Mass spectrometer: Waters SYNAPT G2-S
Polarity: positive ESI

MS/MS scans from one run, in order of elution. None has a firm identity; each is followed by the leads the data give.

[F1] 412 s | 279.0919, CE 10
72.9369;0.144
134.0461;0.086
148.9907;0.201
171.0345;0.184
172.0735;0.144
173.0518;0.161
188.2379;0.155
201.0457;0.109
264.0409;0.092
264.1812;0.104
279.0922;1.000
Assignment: Tentative composition C18H16OP+.

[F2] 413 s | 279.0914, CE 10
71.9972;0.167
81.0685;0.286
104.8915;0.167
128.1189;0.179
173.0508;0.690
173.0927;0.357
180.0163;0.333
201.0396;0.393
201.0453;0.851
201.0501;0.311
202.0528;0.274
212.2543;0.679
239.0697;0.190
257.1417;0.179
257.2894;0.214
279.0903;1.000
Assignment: Tentatively Triphenylphosphine oxide, O=P(c1ccccc1)(c1ccccc1)c1ccccc1 (C18H15OP, [M+H]+).

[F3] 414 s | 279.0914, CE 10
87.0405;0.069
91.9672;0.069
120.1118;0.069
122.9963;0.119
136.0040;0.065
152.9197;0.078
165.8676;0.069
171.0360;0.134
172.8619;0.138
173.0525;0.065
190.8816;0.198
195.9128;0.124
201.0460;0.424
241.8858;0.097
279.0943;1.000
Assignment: [M+H]+ of C18H15OP, probably Triphenylphosphine oxide, O=P(c1ccccc1)(c1ccccc1)c1ccccc1.

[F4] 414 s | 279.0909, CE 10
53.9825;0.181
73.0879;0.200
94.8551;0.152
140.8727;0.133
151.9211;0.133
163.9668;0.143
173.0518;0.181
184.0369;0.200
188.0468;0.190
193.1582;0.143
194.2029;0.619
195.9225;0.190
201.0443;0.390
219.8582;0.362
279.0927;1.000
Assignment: Tentative composition C18H16OP+. Some main peaks are unassigned, so the spectrum may be mixed.

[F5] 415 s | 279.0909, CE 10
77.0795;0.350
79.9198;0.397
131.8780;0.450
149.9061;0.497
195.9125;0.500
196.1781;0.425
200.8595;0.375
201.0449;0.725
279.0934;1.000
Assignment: Tentatively Triphenylphosphine oxide, O=P(c1ccccc1)(c1ccccc1)c1ccccc1 (C18H15OP, [M+H]+). Some main peaks are unassigned, so the spectrum may be mixed.

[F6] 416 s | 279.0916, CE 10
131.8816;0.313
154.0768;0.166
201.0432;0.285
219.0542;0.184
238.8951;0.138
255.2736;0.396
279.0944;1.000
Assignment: Tentative composition C18H16OP+.

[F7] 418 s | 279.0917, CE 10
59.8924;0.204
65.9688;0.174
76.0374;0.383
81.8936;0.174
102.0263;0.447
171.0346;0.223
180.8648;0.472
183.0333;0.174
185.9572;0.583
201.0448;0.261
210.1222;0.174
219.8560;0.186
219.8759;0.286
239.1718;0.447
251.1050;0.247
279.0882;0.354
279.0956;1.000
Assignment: The ion is C18H16OP+. This scan alone may not settle the call. Some main peaks are unassigned, so the spectrum may be mixed.

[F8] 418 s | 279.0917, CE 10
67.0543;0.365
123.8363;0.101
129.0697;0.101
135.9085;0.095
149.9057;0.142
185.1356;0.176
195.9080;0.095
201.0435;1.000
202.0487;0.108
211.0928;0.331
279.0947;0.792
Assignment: Tentative composition C18H16OP+. Some main peaks are unassigned, so the spectrum may be mixed.

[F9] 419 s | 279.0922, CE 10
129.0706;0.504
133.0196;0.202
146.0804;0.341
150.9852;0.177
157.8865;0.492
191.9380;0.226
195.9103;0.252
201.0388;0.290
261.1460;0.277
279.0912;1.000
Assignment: The ion is C18H16OP+. This scan alone may not settle the call. Some main peaks are unassigned, so the spectrum may be mixed.

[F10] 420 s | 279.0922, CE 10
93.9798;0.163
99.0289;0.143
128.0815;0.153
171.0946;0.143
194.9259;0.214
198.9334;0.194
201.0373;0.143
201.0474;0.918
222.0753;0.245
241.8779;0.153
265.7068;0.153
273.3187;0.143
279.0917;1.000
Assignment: Tentative composition C18H16OP+.

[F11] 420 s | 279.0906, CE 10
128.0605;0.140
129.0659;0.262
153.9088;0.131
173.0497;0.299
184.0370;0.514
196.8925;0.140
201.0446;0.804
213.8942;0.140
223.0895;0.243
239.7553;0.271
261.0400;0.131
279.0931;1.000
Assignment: Tentatively Triphenylphosphine oxide, O=P(c1ccccc1)(c1ccccc1)c1ccccc1 (C18H15OP, [M+H]+).

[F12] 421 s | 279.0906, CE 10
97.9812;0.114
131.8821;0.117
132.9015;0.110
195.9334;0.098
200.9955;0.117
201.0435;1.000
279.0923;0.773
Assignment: The ion is C18H16OP+. This scan alone may not settle the call. Some main peaks are unassigned, so the spectrum may be mixed.

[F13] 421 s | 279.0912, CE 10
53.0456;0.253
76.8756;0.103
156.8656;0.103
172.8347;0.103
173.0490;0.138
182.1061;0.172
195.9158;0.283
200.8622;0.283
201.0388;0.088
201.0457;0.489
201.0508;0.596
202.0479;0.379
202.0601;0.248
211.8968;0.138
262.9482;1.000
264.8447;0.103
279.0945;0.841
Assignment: The ion is C18H16OP+. Some main peaks are unassigned, so the spectrum may be mixed.

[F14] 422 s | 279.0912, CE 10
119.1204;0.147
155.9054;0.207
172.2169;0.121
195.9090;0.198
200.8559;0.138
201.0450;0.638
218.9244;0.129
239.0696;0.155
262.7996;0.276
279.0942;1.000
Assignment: Tentatively Triphenylphosphine oxide, O=P(c1ccccc1)(c1ccccc1)c1ccccc1 (C18H15OP, [M+H]+).

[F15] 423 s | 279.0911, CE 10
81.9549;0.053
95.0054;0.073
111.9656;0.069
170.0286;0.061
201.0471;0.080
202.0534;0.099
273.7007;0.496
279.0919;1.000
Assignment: The ion is C18H16OP+. This scan alone may not settle the call.

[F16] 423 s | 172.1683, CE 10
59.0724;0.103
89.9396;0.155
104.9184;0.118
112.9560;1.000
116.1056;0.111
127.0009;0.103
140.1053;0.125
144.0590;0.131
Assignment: Tentative composition C10H22NO+. Some main peaks are unassigned, so the spectrum may be mixed.

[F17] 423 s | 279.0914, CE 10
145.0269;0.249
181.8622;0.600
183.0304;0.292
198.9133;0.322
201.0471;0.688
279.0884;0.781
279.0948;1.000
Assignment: The ion is C18H16OP+. This scan alone may not settle the call.

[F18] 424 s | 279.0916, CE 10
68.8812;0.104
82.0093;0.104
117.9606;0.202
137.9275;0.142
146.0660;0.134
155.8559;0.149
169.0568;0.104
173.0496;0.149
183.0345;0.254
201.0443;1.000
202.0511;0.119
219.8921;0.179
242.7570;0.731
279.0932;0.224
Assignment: [M+H]+ of C18H15OP, probably Triphenylphosphine oxide, O=P(c1ccccc1)(c1ccccc1)c1ccccc1. Some main peaks are unassigned, so the spectrum may be mixed.

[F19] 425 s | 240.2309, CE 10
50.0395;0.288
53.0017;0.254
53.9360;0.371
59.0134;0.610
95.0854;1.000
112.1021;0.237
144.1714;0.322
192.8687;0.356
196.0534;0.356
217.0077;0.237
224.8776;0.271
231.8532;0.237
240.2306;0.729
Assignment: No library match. Formula: undetermined.

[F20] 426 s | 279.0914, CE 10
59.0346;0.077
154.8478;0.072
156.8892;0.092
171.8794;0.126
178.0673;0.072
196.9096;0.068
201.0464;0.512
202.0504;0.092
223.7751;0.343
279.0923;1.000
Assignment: Tentatively Triphenylphosphine oxide, O=P(c1ccccc1)(c1ccccc1)c1ccccc1 (C18H15OP, [M+H]+).

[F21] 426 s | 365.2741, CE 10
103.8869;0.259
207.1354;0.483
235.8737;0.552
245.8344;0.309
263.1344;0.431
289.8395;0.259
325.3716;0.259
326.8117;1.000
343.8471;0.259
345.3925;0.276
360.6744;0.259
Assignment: Tentative composition C19H38N2NaO3+. Some main peaks are unassigned, so the spectrum may be mixed.

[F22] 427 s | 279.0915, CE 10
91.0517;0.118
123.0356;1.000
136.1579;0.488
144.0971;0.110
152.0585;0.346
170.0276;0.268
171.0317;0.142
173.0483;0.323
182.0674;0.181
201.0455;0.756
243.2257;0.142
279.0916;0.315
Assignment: Tentatively Triphenylphosphine oxide, O=P(c1ccccc1)(c1ccccc1)c1ccccc1 (C18H15OP, [M+H]+). Confidence 0.56.
Peak formulas, by exact mass: 201.0455 C12H10OP+; 279.0916 C18H16OP+ precursor
Possible structures for C18H15OP [M+H]+ (probability): Triphenylphosphine oxide, O=P(c1ccccc1)(c1ccccc1)c1ccccc1 (0.56); 2-diphenylphosphanylphenol, Oc1ccccc1P(c1ccccc1)c1ccccc1 (0.13); 4-diphenylphosphanylphenol, Oc1ccc(P(c2ccccc2)c2ccccc2)cc1 (0.07); none of these (0.24)

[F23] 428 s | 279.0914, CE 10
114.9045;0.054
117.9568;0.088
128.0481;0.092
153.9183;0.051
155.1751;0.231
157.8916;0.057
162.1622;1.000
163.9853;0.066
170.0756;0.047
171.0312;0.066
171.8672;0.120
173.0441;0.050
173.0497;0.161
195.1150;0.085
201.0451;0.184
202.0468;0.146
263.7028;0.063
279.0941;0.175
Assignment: Tentative composition C18H16OP+. Some main peaks are unassigned, so the spectrum may be mixed.

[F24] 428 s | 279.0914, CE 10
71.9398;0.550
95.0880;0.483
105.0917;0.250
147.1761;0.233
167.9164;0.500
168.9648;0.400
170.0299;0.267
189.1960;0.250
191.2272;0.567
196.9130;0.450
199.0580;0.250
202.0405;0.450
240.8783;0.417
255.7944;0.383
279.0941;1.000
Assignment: The ion is C18H16OP+. This scan alone may not settle the call. Some main peaks are unassigned, so the spectrum may be mixed.

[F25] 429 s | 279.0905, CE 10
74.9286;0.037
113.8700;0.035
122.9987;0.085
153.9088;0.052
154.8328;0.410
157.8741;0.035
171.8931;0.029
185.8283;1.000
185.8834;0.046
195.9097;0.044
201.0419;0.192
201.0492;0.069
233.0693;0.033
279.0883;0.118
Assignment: The ion is C18H16OP+. This scan alone may not settle the call. Some main peaks are unassigned, so the spectrum may be mixed.
